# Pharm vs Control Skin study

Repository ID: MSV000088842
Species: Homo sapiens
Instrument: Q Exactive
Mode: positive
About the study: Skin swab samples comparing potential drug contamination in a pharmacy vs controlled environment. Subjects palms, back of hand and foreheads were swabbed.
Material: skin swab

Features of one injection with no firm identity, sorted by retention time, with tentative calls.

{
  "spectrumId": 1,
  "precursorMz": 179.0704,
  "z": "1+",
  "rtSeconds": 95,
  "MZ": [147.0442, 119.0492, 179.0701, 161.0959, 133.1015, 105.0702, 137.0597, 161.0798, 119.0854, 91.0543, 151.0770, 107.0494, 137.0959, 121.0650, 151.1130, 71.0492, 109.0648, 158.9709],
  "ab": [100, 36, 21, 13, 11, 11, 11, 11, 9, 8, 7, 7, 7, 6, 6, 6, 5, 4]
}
Tentatively Methyl 4-hydroxycinnamate, COC(=O)C=Cc1ccc(O)cc1 or a related isomer (C10H10O3, [M+H]+).
Candidates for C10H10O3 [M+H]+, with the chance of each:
- Methyl 4-hydroxycinnamate, COC(=O)C=Cc1ccc(O)cc1 (0.39)
- Coniferyl aldehyde, COc1cc(C=CC=O)ccc1O (0.07)
- something else (0.54)
Annotated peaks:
- 179.0701 C10H11O3+ (precursor)
- 147.0442 C9H7O2+ (CH4O lost)
- 137.0597 C8H9O2+ (C2H2O lost)
- 121.0650 C8H9O+ (C2H2O2 lost)
- 119.0492 C8H7O+ (C2H4O2 lost)
- 109.0648 C7H9O+ (C3H2O2 lost)
- 107.0494 C7H7O+ (C3H4O2 lost)
- 105.0702 C8H9+ (C2H2O3 lost)
- 91.0543 C7H7+ (C3H4O3 lost)
- 71.0492 C4H7O+

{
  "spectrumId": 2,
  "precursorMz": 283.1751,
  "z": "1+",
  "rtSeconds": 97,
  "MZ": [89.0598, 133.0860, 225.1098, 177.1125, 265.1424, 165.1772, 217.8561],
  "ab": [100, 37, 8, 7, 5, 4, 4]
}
Likely Hexaethylene glycol, OCCOCCOCCOCCOCCOCCO (C12H26O7, [M+H]+). Likely class: Organooxygen compounds.
Candidates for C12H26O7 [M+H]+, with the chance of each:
- Hexaethylene glycol, OCCOCCOCCOCCOCCOCCO (0.82)
- something else (0.18)
Annotated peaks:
- 177.1125 C8H17O4+ (*CCOCCOCCOCCO)
- 133.0860 C6H13O3+ (*CCOCCOCCO)
- 89.0598 C4H9O2+ (*CCOCCO)

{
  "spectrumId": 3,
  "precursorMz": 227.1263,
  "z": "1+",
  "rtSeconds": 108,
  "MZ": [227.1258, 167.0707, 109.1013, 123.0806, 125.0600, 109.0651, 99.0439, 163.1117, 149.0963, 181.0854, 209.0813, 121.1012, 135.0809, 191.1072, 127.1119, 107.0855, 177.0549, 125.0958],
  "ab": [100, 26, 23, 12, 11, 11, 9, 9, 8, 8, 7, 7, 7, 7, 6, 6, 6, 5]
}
Neutral losses: C2H6O to 181.0854. By mass alone: 167.0707 C9H11O3+, 163.1117 C11H15O+, 149.0963 C10H13O+, 135.0809 C9H11O+, 127.1119 C8H15O+, 125.0958 C8H13O+, 125.0600 C7H9O2+, 123.0806 C8H11O+, 121.1012 C9H13+, 109.1013 C8H13+, 109.0651 C7H9O+, 107.0855 C8H11+, 99.0439 C5H7O2+.

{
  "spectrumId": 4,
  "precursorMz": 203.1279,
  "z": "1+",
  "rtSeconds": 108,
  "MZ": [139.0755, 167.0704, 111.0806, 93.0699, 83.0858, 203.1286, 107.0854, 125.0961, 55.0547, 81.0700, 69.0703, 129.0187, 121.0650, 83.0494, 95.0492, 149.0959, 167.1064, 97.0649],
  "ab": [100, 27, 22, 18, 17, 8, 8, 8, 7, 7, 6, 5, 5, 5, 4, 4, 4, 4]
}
Tentatively Sebacic acid, O=C(O)CCCCCCCCC(=O)O or a related isomer (C10H18O4, [M+H]+).
Candidates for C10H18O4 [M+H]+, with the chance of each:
- Sebacic acid, O=C(O)CCCCCCCCC(=O)O (0.44)
- something else (0.56)
Annotated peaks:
- 203.1286 C10H19O4+ (precursor)
- 167.1064 C10H15O2+ (2 H2O lost)
- 149.0959 C10H13O+ (3 H2O lost)
- 139.0755 C8H11O2+ (C2H8O2 lost)
- 125.0961 C8H13O+ (C2H6O3 lost)
- 121.0650 C8H9O+ (C2H10O3 lost)
- 111.0806 C7H11O+ (C3H8O3 lost)
- 107.0854 C8H11+ (C2H8O4 lost)
- 97.0649 C6H9O+
- 95.0492 C6H7O+
- 93.0699 C7H9+
- 83.0858 C6H11+
- 83.0494 C5H7O+
- 81.0700 C6H9+
- 69.0703 C5H9+
- 55.0547 C4H7+

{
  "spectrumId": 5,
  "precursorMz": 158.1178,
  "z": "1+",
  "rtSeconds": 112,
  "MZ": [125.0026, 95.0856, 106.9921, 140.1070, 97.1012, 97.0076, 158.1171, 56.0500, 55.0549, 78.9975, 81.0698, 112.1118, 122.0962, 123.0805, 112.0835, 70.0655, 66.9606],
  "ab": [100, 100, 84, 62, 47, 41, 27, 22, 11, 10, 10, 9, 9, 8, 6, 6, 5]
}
Composition C8H16NO2+; not identified further.
Annotated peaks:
- 158.1171 C8H16NO2+ (precursor)
- 140.1070 C8H14NO+ (H2O lost)
- 123.0805 C8H11O+ (H2O + NH3 lost)
- 122.0962 C8H12N+ (2 H2O lost)
- 112.1118 C7H14N+ (CH2O2 lost)
- 97.1012 C7H13+ (CH3NO2 lost)
- 95.0856 C7H11+ (CH5NO2 lost)
- 81.0698 C6H9+ (C2H7NO2 lost)
- 70.0655 C4H8N+ (C4H8O2 lost)
- 56.0500 C3H6N+
- 55.0549 C4H7+

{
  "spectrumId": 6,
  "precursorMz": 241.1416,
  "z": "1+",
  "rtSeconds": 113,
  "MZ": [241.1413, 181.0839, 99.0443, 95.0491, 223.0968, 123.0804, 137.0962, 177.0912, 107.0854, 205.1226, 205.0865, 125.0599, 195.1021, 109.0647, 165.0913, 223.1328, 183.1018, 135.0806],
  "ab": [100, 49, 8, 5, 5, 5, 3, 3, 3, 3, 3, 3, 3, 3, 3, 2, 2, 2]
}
Tentative composition C11H22NaO4+. A better scan would help confirm this.
Annotated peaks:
- 241.1413 C11H22NaO4+ (precursor)
- 181.0839 C8H14NaO3+ (C3H8O lost)
- 137.0962 C9H13O+
- 135.0806 C9H11O+
- 125.0599 C7H9O2+
- 123.0804 C8H11O+
- 109.0647 C7H9O+
- 107.0854 C8H11+
- 99.0443 C5H7O2+
- 95.0491 C6H7O+

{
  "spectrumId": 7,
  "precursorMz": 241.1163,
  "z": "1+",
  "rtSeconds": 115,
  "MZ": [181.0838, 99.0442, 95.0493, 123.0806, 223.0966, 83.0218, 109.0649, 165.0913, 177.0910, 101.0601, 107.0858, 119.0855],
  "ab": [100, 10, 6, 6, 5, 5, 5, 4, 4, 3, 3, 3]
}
By mass alone: 99.0442 C5H7O2+.

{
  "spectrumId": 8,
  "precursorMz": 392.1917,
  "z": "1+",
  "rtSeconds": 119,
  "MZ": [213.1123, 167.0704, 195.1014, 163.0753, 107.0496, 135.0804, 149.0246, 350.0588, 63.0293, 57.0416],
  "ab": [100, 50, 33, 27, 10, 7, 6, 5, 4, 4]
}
Tentatively Dihydrosyringin, COc1cc(CCCO)cc(OC)c1OC1OC(CO)C(O)C(O)C1O or a related isomer (C17H26O9, [M+NH4]+). Likely class: Organooxygen compounds.
Candidates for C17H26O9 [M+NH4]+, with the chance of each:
- Dihydrosyringin, COc1cc(CCCO)cc(OC)c1OC1OC(CO)C(O)C(O)C1O (0.60)
- something else (0.40)
Annotated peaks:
- 213.1123 C11H17O4+
- 195.1014 C11H15O3+
- 167.0704 C9H11O3+
- 163.0753 C10H11O2+
- 135.0804 C9H11O+
- 107.0496 C7H7O+

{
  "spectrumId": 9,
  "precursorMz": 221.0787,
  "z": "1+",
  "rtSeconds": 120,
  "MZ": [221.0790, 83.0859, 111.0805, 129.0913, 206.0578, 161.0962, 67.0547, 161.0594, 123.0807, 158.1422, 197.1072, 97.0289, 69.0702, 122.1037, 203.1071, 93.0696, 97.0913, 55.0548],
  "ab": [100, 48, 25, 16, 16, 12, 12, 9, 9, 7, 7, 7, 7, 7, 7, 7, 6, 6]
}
Ion C10H14NaO4+, likely [M+Na]+ of C10H14O4; structure open. Another ion of the same compound would help confirm this.
Annotated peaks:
- 221.0790 C10H14NaO4+ (precursor)
- 161.0594 C10H9O2+ (H5NaO2 lost)
- 129.0913 C7H13O2+ (C3HNaO2 lost)
- 123.0807 C8H11O+ (C2H3NaO3 lost)
- 111.0805 C7H11O+
- 97.0289 C5H5O2+
- 93.0696 C7H9+
- 83.0859 C6H11+
- 69.0702 C5H9+
- 67.0547 C5H7+
- 55.0548 C4H7+

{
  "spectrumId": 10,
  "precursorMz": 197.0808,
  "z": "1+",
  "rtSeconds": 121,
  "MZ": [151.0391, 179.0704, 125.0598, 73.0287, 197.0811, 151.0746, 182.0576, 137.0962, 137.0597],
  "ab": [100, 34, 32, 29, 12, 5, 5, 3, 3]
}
[M+H]+ of C10H12O4; best candidate, uncertain: beta-Hydroxypropiovanillone, COc1cc(C(=O)CCO)ccc1O.
Candidates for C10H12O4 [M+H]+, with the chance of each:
- beta-Hydroxypropiovanillone, COc1cc(C(=O)CCO)ccc1O (0.57)
- 3-hydroxy-1-(3-hydroxy-4-methoxyphenyl)propan-1-one, COc1ccc(C(=O)CCO)cc1O (0.03)
- something else (0.40)
Annotated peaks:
- 197.0811 C10H13O4+ (precursor)
- 179.0704 C10H11O3+ (H2O lost)
- 151.0746 C9H11O2+ (CH2O2 lost)
- 151.0391 C8H7O3+ (C2H6O lost)
- 125.0598 C7H9O2+ (C3H4O2 lost)
- 73.0287 C3H5O2+

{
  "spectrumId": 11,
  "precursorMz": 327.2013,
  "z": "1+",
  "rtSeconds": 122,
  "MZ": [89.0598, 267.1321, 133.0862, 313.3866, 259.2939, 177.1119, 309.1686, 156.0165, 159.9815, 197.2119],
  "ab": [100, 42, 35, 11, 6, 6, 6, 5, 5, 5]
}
[M+H]+ of C14H30O8; best candidate, uncertain: heptaethylene glycol, OCCOCCOCCOCCOCCOCCOCCO. Likely class: Organooxygen compounds. A better scan would help confirm this.
Candidates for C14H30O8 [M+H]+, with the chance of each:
- heptaethylene glycol, OCCOCCOCCOCCOCCOCCOCCO (0.59)
- something else (0.41)
Annotated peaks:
- 177.1119 C8H17O4+
- 133.0862 C6H13O3+
- 89.0598 C4H9O2+

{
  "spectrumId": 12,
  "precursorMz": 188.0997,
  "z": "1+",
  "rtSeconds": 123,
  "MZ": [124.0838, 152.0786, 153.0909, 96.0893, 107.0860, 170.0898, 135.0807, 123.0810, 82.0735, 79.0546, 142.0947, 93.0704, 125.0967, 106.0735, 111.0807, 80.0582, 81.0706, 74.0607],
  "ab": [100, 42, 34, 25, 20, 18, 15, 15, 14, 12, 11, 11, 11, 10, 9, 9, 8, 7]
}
Composition C9H15O4+; not identified further. What was isolated is the M+1 isotope of that ion.

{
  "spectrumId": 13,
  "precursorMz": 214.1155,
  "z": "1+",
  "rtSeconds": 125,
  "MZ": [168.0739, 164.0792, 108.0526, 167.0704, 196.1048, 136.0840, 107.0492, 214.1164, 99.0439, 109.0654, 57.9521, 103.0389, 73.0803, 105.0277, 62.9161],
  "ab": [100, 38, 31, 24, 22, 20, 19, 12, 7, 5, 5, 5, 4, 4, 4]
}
Composition C11H17O4+; not identified further. What was isolated is the M+1 isotope of that ion.

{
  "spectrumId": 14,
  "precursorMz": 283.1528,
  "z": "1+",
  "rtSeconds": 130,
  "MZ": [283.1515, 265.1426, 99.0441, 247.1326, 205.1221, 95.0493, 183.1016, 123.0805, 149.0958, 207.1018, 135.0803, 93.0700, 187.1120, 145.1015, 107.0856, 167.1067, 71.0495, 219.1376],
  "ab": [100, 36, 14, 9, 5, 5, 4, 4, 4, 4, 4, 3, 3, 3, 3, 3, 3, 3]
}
Neutral losses: H2O to 265.1426, 2 H2O to 247.1326. By mass alone: 149.0958 C10H13O+, 145.1015 C11H13+, 135.0803 C9H11O+, 123.0805 C8H11O+, 107.0856 C8H11+, 99.0441 C5H7O2+, 95.0493 C6H7O+, 93.0700 C7H9+, 71.0495 C4H7O+.

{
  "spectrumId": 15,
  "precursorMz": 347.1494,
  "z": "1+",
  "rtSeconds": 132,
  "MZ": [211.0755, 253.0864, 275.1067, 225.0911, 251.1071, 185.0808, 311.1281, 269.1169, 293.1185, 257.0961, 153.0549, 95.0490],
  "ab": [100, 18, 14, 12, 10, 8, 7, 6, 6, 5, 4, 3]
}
Tentatively Oc1ccc2cc1-c1cc(ccc1O)CC(O)C(O)CC(O)C(O)C2 or a related isomer (C19H22O6, [M+H]+).
Candidates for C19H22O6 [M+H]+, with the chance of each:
- Oc1ccc2cc1-c1cc(ccc1O)CC(O)C(O)CC(O)C(O)C2 (0.35)
- Oc1ccc2cc1-c1cc(ccc1O)CC(O)C(O)C(O)CC(O)C2 (0.11)
- something else (0.54)
Annotated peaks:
- 311.1281 C19H19O4+ (2 H2O lost)
- 293.1185 C19H17O3+ (3 H2O lost)
- 275.1067 C19H15O2+ (H8O4 lost)
- 269.1169 C17H17O3+ (C2H6O3 lost)
- 257.0961 C19H13O+ (H10O5 lost)
- 253.0864 C16H13O3+ (C3H10O3 lost)
- 251.1071 C17H15O2+ (C2H8O4 lost)
- 225.0911 C15H13O2+
- 211.0755 C14H11O2+
- 185.0808 C9H13O4+
- 153.0549 C8H9O3+

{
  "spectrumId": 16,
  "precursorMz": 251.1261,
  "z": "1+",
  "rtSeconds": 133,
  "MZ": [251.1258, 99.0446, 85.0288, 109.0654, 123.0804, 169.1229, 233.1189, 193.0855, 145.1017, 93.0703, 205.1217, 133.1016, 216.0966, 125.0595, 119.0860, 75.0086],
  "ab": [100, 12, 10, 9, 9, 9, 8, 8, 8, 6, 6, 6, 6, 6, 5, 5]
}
Tentative composition C12H20NaO4+. Another ion of the same compound would help confirm this.
Annotated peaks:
- 251.1258 C12H20NaO4+ (precursor)
- 169.1229 C10H17O2+ (C2H3NaO2 lost)
- 145.1017 C11H13+
- 133.1016 C10H13+
- 125.0595 C7H9O2+
- 123.0804 C8H11O+
- 119.0860 C9H11+
- 109.0654 C7H9O+
- 99.0446 C5H7O2+
- 93.0703 C7H9+
- 85.0288 C4H5O2+
- 75.0086 C2H3O3+

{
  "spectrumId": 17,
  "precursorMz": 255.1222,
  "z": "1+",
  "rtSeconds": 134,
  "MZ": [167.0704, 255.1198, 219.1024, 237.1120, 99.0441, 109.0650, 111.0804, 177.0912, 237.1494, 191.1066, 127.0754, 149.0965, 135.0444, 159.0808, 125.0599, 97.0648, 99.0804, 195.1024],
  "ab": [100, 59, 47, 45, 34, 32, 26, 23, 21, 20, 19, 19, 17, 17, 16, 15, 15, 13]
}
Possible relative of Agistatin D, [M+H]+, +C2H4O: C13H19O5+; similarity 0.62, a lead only. Ranked ion formulas (unconfirmed): C13H19O5+ (92% of fragment height). Under C13H19O5+: fragment formulas: 237.1120 C13H17O4+, 219.1024 C13H15O3+, 195.1024 C11H15O3+, 191.1066 C12H15O2+, 177.0912 C11H13O2+, 167.0704 C9H11O3+, 159.0808 C11H11O+, 149.0965 C10H13O+, 135.0444 C8H7O2+, 127.0754 C7H11O2+, 125.0599 C7H9O2+, 111.0804 C7H11O+, 109.0650 C7H9O+, 99.0804 C6H11O+, 99.0441 C5H7O2+, 97.0648 C6H9O+. Neutral losses: H2O to 237.1120, CH2O2 + H2O to 191.1066, C6H10O4 to 109.0650.

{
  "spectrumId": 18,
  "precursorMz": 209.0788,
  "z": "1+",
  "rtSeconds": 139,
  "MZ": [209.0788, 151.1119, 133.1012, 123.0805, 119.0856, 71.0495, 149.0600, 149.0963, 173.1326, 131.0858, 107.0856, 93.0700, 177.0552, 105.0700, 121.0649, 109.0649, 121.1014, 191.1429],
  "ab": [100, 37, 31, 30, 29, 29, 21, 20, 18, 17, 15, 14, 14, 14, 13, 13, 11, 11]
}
Ion C9H14NaO4+, likely [M+Na]+ of C9H14O4; structure open. Another ion of the same compound would help confirm this.
Annotated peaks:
- 209.0788 C9H14NaO4+ (precursor)
- 149.0600 C9H9O2+ (H5NaO2 lost)
- 123.0805 C8H11O+ (CH3NaO3 lost)
- 121.0649 C8H9O+ (CH5NaO3 lost)
- 109.0649 C7H9O+
- 107.0856 C8H11+
- 105.0700 C8H9+
- 93.0700 C7H9+
- 71.0495 C4H7O+

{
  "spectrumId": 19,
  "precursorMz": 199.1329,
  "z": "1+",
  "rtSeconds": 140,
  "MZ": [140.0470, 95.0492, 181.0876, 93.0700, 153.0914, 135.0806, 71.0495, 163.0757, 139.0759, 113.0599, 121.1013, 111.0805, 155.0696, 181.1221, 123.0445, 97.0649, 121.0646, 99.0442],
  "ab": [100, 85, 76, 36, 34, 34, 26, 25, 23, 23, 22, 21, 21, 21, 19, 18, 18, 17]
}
Ion C11H19O3+, likely [M+H]+ of C11H18O3; structure open.
Annotated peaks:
- 181.1221 C11H17O2+ (H2O lost)
- 155.0696 C8H11O3+ (C3H8 lost)
- 153.0914 C9H13O2+ (C2H6O lost)
- 139.0759 C8H11O2+ (C3H8O lost)
- 135.0806 C9H11O+ (C2H8O2 lost)
- 121.1013 C9H13+ (C2H6O3 lost)
- 121.0646 C8H9O+ (C3H10O2 lost)
- 113.0599 C6H9O2+ (C5H10O lost)
- 111.0805 C7H11O+ (C4H8O2 lost)
- 99.0442 C5H7O2+
- 97.0649 C6H9O+
- 95.0492 C6H7O+
- 93.0700 C7H9+
- 71.0495 C4H7O+

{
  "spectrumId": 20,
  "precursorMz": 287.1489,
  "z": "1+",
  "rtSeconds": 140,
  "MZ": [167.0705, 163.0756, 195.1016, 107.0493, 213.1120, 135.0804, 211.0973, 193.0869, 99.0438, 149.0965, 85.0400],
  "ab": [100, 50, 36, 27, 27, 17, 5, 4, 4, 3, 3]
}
[M+H]+ of C14H22O6; best candidate, uncertain: COc1cc(CCCO)cc(OC)c1OC(CO)CO. Likely class: Benzene and substituted derivatives.
Candidates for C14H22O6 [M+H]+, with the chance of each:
- COc1cc(CCCO)cc(OC)c1OC(CO)CO (0.67)
- something else (0.33)
Annotated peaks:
- 213.1120 C11H17O4+ (C3H6O2 lost)
- 211.0973 C11H15O4+ (C3H8O2 lost)
- 195.1016 C11H15O3+ (C3H8O3 lost)
- 193.0869 C11H13O3+ (C3H10O3 lost)
- 167.0705 C9H11O3+
- 135.0804 C9H11O+
- 107.0493 C7H7O+

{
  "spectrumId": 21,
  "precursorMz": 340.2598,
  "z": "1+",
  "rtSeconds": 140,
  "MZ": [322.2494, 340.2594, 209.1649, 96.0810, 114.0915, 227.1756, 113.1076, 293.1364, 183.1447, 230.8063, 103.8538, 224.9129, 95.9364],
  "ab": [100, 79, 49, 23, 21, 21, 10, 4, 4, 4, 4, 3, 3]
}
Likely O=C1CCCCCNC(=O)CCCCCNC(=O)CCCCCN1 (C18H33N3O3, [M+H]+). Likely class: Lactams.
Candidates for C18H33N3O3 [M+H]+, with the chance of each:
- O=C1CCCCCNC(=O)CCCCCNC(=O)CCCCCN1 (0.74)
- something else (0.26)
Annotated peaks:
- 340.2594 C18H34N3O3+ (precursor)
- 322.2494 C18H32N3O2+ (H2O lost)
- 227.1756 C12H23N2O2+
- 209.1649 C12H21N2O+
- 114.0915 C6H12NO+
- 113.1076 C6H13N2+
- 96.0810 C6H10N+

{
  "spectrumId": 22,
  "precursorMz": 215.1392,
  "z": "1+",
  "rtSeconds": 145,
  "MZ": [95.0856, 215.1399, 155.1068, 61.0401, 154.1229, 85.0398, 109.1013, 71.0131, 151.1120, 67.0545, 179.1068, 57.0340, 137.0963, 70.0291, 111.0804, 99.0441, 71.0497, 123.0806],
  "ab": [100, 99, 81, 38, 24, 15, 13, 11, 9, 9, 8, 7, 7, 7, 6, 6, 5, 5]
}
[M+H]+ of C10H18N2O3; best candidate, uncertain: Dethiobiotin, CC1NC(=O)NC1CCCCCC(=O)O.
Candidates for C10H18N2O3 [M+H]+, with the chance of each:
- Dethiobiotin, CC1NC(=O)NC1CCCCCC(=O)O (0.58)
- something else (0.42)
Annotated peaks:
- 215.1399 C10H19N2O3+ (precursor)
- 155.1068 C9H15O2+ (CH4N2O lost)
- 154.1229 C9H16NO+ (CH3NO2 lost)
- 137.0963 C9H13O+ (CH6N2O2 lost)
- 123.0806 C8H11O+ (C2H8N2O2 lost)
- 111.0804 C7H11O+
- 109.1013 C8H13+
- 99.0441 C5H7O2+
- 95.0856 C7H11+
- 85.0398 C3H5N2O+
- 71.0497 C4H7O+
- 71.0131 C3H3O2+
- 70.0291 C3H4NO+
- 67.0545 C5H7+
- 57.0340 C3H5O+

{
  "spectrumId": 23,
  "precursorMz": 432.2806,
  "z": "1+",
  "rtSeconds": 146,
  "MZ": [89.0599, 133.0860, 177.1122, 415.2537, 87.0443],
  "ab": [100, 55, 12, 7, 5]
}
Likely Nonaethylene glycol, OCCOCCOCCOCCOCCOCCOCCOCCOCCO (C18H38O10, [M+NH4]+). Likely class: Organooxygen compounds.
Candidates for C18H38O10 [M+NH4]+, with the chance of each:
- Nonaethylene glycol, OCCOCCOCCOCCOCCOCCOCCOCCOCCO (0.88)
- something else (0.12)
Annotated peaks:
- 415.2537 C18H39O10+ (NH3 lost)
- 177.1122 C8H17O4+ (*CCOCCOCCOCCO)
- 133.0860 C6H13O3+ (*CCOCCOCCO)
- 89.0599 C4H9O2+ (*CCOCCO)
- 87.0443 C4H7O2+

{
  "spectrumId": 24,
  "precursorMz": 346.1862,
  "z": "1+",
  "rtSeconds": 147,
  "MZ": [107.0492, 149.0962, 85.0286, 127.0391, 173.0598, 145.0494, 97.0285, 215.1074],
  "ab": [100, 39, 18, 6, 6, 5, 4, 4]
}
[M+NH4]+ of C16H24O7; probably Rhododendrin, CC(CCc1ccc(O)cc1)OC1OC(CO)C(O)C(O)C1O or a near isomer. Likely class: Fatty Acyls.
Candidates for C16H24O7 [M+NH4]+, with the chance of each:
- Rhododendrin, CC(CCc1ccc(O)cc1)OC1OC(CO)C(O)C(O)C1O (0.70)
- CC(O)CCc1ccc(OC2OC(CO)C(O)C(O)C2O)cc1 (0.06)
- something else (0.24)
Annotated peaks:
- 173.0598 C11H9O2+
- 149.0962 C10H13O+
- 145.0494 C6H9O4+
- 127.0391 C6H7O3+
- 107.0492 C7H7O+
- 97.0285 C5H5O2+
- 85.0286 C4H5O2+

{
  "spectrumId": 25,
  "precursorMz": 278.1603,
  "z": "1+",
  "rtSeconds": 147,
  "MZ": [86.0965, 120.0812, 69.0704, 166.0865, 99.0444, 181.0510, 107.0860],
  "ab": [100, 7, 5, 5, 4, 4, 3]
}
Tentative composition C12H24NO6+. A better scan would help confirm this.
Annotated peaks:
- 166.0865 C9H12NO2+
- 99.0444 C5H7O2+
- 69.0704 C5H9+
